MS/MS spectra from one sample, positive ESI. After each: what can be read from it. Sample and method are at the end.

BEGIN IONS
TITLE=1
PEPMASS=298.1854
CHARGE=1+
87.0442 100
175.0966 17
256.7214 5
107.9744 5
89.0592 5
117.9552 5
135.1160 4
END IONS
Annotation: Likely formula C12H24O7 ([M+NH4]+, ion C12H28NO7+). A better scan would help confirm this. Elutes at 1.2 min.
Structure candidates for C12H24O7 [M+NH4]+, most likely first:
CCOC(=O)COCCOCCOCCOCCO: 43%
something else: 57%
Peak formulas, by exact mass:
m/z 135.1160 C10H15+
m/z 89.0592 C4H9O2+
m/z 87.0442 C4H7O2+

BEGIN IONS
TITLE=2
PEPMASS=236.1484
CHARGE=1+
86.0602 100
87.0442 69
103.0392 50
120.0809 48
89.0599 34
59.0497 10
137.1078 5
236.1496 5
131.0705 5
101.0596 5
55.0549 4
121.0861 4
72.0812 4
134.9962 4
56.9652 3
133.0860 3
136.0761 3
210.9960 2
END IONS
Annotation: Likely formula C10H21NO5 ([M+H]+, ion C10H22NO5+). Elutes at 0.6 min.
Structure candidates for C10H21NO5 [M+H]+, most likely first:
2-[2-(2-hydroxyethoxy)ethoxy]ethyl 4-aminobutanoate, NCCCC(=O)OCCOCCOCCO: 48%
4-[2-[2-(2-hydroxyethoxy)ethoxy]ethoxy]butanamide, NC(=O)CCCOCCOCCOCCO: 4%
something else: 48%
Peak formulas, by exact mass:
m/z 236.1496 C10H22NO5+ (precursor)
m/z 131.0705 C6H11O3+
m/z 120.0809 C8H10N+
m/z 103.0392 C4H7O3+
m/z 101.0596 C5H9O2+
m/z 89.0599 C4H9O2+
m/z 87.0442 C4H7O2+
m/z 86.0602 C4H8NO+
m/z 59.0497 C3H7O+
m/z 55.0549 C4H7+

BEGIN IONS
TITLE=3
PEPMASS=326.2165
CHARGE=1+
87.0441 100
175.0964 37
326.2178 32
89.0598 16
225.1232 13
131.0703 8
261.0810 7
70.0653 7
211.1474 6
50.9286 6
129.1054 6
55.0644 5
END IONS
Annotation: Likely formula C14H28O7 ([M+NH4]+, ion C14H32NO7+). Elutes at 1.0 min.
Structure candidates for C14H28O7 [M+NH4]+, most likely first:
CCOCCOCCOCCOCCOCCOC(C)=O: 13%
CCOC(COCCOCCOCCOC(C)=O)OCC (in silico): 4%
21-Crown-7, C1COCCOCCOCCOCCOCCOCCO1: 3%
something else: 80%
Peak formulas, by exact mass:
m/z 326.2178 C14H32NO7+ (precursor)
m/z 175.0964 C8H15O4+
m/z 131.0703 C6H11O3+
m/z 89.0598 C4H9O2+
m/z 87.0441 C4H7O2+

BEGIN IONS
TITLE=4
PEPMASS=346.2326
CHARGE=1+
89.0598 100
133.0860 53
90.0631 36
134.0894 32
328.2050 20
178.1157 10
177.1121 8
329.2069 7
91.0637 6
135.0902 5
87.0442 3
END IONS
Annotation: Low-mass fragments fit 89.0598 C4H9O2+. Elutes at 2.3 min.

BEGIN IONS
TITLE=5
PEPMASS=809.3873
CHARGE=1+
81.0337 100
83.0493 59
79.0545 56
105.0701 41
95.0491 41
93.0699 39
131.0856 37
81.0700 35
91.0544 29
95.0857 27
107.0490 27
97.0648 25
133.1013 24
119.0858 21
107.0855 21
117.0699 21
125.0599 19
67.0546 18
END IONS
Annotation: Low-mass fragments fit 131.0856 C10H11+, 125.0599 C7H9O2+, 119.0858 C9H11+, 117.0699 C9H9+, 107.0855 C8H11+, 107.0490 C7H7O+, 105.0701 C8H9+, 97.0648 C6H9O+, 95.0857 C7H11+, 95.0491 C6H7O+, 93.0699 C7H9+, 91.0544 C7H7+, 83.0493 C5H7O+, 81.0700 C6H9+, 81.0337 C5H5O+, 79.0545 C6H7+, 67.0546 C5H7+. Elutes at 2.9 min.

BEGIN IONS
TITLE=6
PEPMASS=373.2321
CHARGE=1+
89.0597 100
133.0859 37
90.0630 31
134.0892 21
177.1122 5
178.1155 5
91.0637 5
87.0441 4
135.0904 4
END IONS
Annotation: Low-mass fragments fit 89.0597 C4H9O2+. Elutes at 2.5 min.

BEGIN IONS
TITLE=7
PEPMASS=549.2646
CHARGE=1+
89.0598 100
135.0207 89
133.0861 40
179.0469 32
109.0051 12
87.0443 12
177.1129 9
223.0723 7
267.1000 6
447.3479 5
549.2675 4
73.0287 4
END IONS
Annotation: Low-mass fragments fit 89.0598 C4H9O2+, 87.0443 C4H7O2+. Ranked ion formulas (unconfirmed): C27H42NaO10+ (89% of fragment height). Elutes at 2.6 min.

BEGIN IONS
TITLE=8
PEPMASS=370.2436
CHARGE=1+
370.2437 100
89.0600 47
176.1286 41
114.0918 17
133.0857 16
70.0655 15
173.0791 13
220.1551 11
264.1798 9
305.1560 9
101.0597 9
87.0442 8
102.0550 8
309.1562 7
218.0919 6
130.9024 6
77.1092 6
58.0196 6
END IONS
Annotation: Best ion formula, uncertain: C16H36NO8+. Elutes at 0.7 min.
Peak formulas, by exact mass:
m/z 370.2437 C16H36NO8+ (precursor)
m/z 264.1798 C12H26NO5+
m/z 220.1551 C10H22NO4+
m/z 176.1286 C8H18NO3+
m/z 114.0918 C6H12NO+
m/z 102.0550 C4H8NO2+
m/z 101.0597 C5H9O2+
m/z 89.0600 C4H9O2+
m/z 87.0442 C4H7O2+
m/z 70.0655 C4H8N+

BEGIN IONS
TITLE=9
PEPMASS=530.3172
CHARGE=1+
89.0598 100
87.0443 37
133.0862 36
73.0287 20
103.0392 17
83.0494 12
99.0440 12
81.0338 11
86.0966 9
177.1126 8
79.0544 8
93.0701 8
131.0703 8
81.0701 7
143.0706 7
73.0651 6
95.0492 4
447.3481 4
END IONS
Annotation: Best ion formula, uncertain: C23H48NO12+. Another ion of the same compound would help confirm this. Elutes at 3.2 min.
Peak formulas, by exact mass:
m/z 143.0706 C7H11O3+
m/z 131.0703 C6H11O3+
m/z 103.0392 C4H7O3+
m/z 99.0440 C5H7O2+
m/z 93.0701 C7H9+
m/z 89.0598 C4H9O2+
m/z 87.0443 C4H7O2+
m/z 86.0966 C5H12N+
m/z 83.0494 C5H7O+
m/z 81.0701 C6H9+
m/z 81.0338 C5H5O+
m/z 79.0544 C6H7+
m/z 73.0651 C4H9O+
m/z 73.0287 C3H5O2+

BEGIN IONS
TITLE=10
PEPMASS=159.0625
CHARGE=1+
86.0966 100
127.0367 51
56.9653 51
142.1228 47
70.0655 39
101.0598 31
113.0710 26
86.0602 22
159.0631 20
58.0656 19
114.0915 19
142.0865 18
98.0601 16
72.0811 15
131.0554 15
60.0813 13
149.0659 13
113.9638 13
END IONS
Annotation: Losses from the precursor: CH4O to 127.0367. Low-mass fragments fit 113.0710 C5H9N2O+, 86.0602 C4H8NO+. Elutes at 0.4 min.

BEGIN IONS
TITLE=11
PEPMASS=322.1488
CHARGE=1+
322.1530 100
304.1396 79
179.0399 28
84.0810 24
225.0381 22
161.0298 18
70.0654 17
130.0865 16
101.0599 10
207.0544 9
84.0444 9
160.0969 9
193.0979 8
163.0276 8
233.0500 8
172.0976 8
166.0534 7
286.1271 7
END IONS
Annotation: Losses from the precursor: H2O to 304.1396, C6H10O5 to 160.0969. Low-mass fragments fit 172.0976 C8H14NO3+, 160.0969 C7H14NO3+, 130.0865 C6H12NO2+, 101.0599 C5H9O2+, 84.0810 C5H10N+, 84.0444 C4H6NO+, 70.0654 C4H8N+. Elutes at 0.3 min.

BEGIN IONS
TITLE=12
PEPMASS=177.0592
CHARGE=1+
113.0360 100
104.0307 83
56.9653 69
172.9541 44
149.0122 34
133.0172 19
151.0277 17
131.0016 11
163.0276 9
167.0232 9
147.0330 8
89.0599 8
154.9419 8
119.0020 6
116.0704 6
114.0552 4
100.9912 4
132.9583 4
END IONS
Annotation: Low-mass fragments fit 89.0599 C4H9O2+. Elutes at 0.4 min.

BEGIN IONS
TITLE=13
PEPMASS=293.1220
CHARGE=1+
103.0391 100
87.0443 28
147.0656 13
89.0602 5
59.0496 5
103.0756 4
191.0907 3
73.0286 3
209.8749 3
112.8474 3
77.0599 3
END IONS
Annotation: [M+H]+ of C12H20O8; a weak lead is 1,4,7,10,13,16-hexaoxacyclooctadecane-2,6-dione, O=C1COCC(=O)OCCOCCOCCOCCO1 or something close to it. Class: Carboxylic acids and derivatives. Elutes at 1.5 min.
Structure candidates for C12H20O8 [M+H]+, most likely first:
1,4,7,10,13,16-hexaoxacyclooctadecane-2,11-dione, O=C1COCCOCCOC(=O)COCCOCCO1: 16%
1,4,7,10,13,16-hexaoxacyclooctadecane-2,6-dione, O=C1COCC(=O)OCCOCCOCCOCCO1: 14%
1,4,7,10,13,16-hexaoxacyclooctadecane-2,9-dione, O=C1COCCOCC(=O)OCCOCCOCCO1: 5%
something else: 65%
Peak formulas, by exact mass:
m/z 147.0656 C6H11O4+
m/z 103.0756 C5H11O2+
m/z 103.0391 C4H7O3+
m/z 89.0602 C4H9O2+
m/z 87.0443 C4H7O2+
m/z 59.0496 C3H7O+

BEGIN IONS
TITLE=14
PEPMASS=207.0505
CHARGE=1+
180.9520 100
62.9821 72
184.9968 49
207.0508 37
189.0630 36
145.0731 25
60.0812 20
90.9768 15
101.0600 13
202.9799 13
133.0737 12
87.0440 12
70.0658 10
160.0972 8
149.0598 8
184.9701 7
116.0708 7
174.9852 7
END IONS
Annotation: Low-mass fragments fit 101.0600 C5H9O2+, 87.0440 C4H7O2+. Elutes at 0.3 min.

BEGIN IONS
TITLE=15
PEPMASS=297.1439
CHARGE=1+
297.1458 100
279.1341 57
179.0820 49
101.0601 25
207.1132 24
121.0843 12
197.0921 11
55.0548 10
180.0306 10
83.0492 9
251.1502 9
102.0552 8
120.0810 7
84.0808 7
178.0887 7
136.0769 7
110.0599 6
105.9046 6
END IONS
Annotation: Best ion formula, uncertain: C14H21N2O5+. The call may need more than this one scan. Elutes at 0.6 min.
Peak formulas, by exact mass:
m/z 297.1458 C14H21N2O5+ (precursor)
m/z 279.1341 C14H19N2O4+
m/z 207.1132 C11H15N2O2+
m/z 197.0921 C9H13N2O3+
m/z 179.0820 C9H11N2O2+
m/z 120.0810 C8H10N+
m/z 110.0599 C6H8NO+
m/z 102.0552 C4H8NO2+
m/z 101.0601 C5H9O2+
m/z 84.0808 C5H10N+
m/z 83.0492 C5H7O+
m/z 55.0548 C4H7+

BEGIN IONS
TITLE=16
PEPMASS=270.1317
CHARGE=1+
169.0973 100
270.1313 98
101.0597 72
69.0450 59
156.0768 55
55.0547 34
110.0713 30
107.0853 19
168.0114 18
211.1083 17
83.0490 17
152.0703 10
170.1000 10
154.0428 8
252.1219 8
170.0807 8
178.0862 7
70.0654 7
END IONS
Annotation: Low-mass fragments fit 110.0713 C5H8N3+, 107.0853 C8H11+, 101.0597 C5H9O2+, 83.0490 C5H7O+, 70.0654 C4H8N+, 69.0450 C3H5N2+, 55.0547 C4H7+. Ranked ion formulas (unconfirmed): C7H21N5O4P+ (89% of fragment height). Elutes at 0.5 min.

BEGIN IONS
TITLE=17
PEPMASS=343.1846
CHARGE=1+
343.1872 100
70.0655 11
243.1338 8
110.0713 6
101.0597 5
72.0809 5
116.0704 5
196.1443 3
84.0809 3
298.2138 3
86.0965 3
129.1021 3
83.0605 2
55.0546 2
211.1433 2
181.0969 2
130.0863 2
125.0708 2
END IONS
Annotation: Best ion formula, uncertain: C16H27N2O6+. A better scan would help confirm this. Elutes at 0.5 min.
Peak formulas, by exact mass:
m/z 343.1872 C16H27N2O6+ (precursor)
m/z 243.1338 C11H19N2O4+
m/z 211.1433 C11H19N2O2+
m/z 181.0969 C9H13N2O2+
m/z 130.0863 C6H12NO2+
m/z 129.1021 C6H13N2O+
m/z 125.0708 C6H9N2O+
m/z 116.0704 C5H10NO2+
m/z 101.0597 C5H9O2+
m/z 86.0965 C5H12N+
m/z 84.0809 C5H10N+
m/z 83.0605 C4H7N2+
m/z 72.0809 C4H10N+
m/z 70.0655 C4H8N+
m/z 55.0546 C4H7+

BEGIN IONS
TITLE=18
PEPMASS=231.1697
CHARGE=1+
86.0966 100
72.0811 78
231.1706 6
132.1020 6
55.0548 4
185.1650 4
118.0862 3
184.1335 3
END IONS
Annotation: [M+H]+ of C11H22N2O3; a weak lead is ValylIsoleucine, CCC(C)C(NC(=O)C(N)C(C)C)C(=O)O or something close to it. Class: Carboxylic acids and derivatives. Elutes at 0.8 min.
Peak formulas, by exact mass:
m/z 231.1706 C11H23N2O3+ (precursor)
m/z 185.1650 C10H21N2O+
m/z 132.1020 C6H14NO2+
m/z 86.0966 C5H12N+
m/z 72.0811 C4H10N+
m/z 55.0548 C4H7+

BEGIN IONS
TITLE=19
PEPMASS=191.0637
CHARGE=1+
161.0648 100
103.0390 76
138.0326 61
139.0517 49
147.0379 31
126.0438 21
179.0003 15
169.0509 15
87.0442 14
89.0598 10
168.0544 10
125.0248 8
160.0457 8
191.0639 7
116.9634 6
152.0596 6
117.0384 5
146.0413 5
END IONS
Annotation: No confident match or formula. Elutes at 2.3 min.

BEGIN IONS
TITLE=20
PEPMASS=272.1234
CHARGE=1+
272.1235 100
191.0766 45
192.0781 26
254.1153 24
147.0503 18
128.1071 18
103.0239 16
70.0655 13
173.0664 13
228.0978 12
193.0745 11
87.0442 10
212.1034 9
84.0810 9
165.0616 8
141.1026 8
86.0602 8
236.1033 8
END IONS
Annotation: Composition C11H18N3O5+; not identified further. A better scan would help confirm this. Elutes at 0.4 min.

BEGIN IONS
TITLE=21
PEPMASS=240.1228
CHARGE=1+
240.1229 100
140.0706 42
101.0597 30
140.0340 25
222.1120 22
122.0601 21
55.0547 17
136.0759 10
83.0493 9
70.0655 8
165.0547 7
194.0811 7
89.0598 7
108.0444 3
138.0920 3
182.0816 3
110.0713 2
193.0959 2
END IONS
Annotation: Likely formula C12H17NO4 ([M+H]+, ion C12H18NO4+). A better scan would help confirm this. Elutes at 0.4 min.
Peak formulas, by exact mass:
m/z 240.1229 C12H18NO4+ (precursor)
m/z 222.1120 C12H16NO3+
m/z 194.0811 C10H12NO3+
m/z 182.0816 C9H12NO3+
m/z 165.0547 C9H9O3+
m/z 140.0706 C7H10NO2+
m/z 140.0340 C6H6NO3+
m/z 138.0920 C8H12NO+
m/z 136.0759 C8H10NO+
m/z 122.0601 C7H8NO+
m/z 108.0444 C6H6NO+
m/z 101.0597 C5H9O2+
m/z 89.0598 C4H9O2+
m/z 83.0493 C5H7O+
m/z 70.0655 C4H8N+
m/z 55.0547 C4H7+

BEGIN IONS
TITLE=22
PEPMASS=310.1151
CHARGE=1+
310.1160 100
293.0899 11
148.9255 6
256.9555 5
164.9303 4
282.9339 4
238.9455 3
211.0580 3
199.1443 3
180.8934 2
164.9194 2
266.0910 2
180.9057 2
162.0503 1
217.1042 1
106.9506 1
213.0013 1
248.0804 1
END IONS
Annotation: Losses from the precursor: NH3 to 293.0899. Elutes at 0.3 min.

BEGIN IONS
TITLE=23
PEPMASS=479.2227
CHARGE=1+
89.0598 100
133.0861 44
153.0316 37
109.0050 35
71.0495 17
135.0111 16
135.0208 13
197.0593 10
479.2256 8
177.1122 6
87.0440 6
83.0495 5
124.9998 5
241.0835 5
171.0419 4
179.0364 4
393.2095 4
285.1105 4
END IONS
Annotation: Likely formula C18H39O12P ([M+H]+, ion C18H40O12P+). Elutes at 2.1 min.
Structure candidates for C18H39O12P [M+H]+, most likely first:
O=P(O)(O)CCOCCOCCOCCOCCOCCOCCOCCOCCO (in silico): 16%
tris[2-[2-(2-hydroxyethoxy)ethoxy]ethyl] phosphite, OCCOCCOCCOP(OCCOCCOCCO)OCCOCCOCCO: 10%
something else: 74%
Peak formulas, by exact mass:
m/z 479.2256 C18H40O12P+ (precursor)
m/z 241.0835 C8H18O6P+
m/z 197.0593 C13H9O2+
m/z 171.0419 C4H12O5P+
m/z 153.0316 C4H10O4P+
m/z 135.0208 C4H8O3P+
m/z 124.9998 C2H6O4P+
m/z 109.0050 C2H6O3P+
m/z 89.0598 C4H9O2+
m/z 87.0440 C4H7O2+
m/z 83.0495 C5H7O+
m/z 71.0495 C4H7O+

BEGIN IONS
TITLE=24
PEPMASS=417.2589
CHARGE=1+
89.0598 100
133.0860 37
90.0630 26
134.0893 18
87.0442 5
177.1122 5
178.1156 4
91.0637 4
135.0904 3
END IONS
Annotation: Low-mass fragments fit 89.0598 C4H9O2+, 87.0442 C4H7O2+. Ranked ion formulas (unconfirmed): C20H37N2O7+ (58% of fragment height). Elutes at 2.6 min.

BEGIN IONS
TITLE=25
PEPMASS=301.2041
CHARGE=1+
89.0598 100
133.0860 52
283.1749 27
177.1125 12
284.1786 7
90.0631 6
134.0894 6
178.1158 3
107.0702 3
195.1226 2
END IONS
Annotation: Low-mass fragments fit 89.0598 C4H9O2+. Elutes at 1.6 min.

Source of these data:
Organism or sample type: Homo sapiens
MS platform: Q Exactive
Method: C18 RP-UHPLC Q Exactive positive
Swab type: S1
Extract: 50% ethanol
Material: feces
Study: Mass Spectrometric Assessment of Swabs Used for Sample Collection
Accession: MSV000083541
